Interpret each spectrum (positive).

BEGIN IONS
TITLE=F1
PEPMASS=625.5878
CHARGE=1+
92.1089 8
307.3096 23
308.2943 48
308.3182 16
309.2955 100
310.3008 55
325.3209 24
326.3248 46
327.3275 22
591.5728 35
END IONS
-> Composition C38H77N2O4+; not identified further. This scan alone may not settle the call. It comes off at 13.1 min.

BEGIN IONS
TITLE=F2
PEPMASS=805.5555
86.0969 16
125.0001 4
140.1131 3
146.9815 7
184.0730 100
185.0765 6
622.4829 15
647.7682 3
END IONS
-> Likely the lipid PC 38:7 (C46H78NO8P, [M+H]+). The selected precursor is its M+1 isotope peak. It comes off at 13.1 min.

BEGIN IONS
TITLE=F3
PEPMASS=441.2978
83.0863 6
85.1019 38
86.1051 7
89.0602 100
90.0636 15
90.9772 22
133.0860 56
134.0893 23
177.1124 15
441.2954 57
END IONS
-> Candidate ion formulas, none certain: C21H46O7P+ (51% of fragment height). Top candidate: [M+H]+ of C21H45O7P. Under C21H46O7P+: main product ions: 177.1124 C8H17O4+, 133.0860 C6H13O3+, 89.0602 C4H9O2+, 85.1019 C6H13+, 83.0863 C6H11+. It comes off at 13.2 min.

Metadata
Species: Homo sapiens
Acquired on: Exactive (Thermo Scientific)
Extract: chloroform/methanol
Treatment: untreated control
Material: hepatoma cells
Strain: HepG2
Project: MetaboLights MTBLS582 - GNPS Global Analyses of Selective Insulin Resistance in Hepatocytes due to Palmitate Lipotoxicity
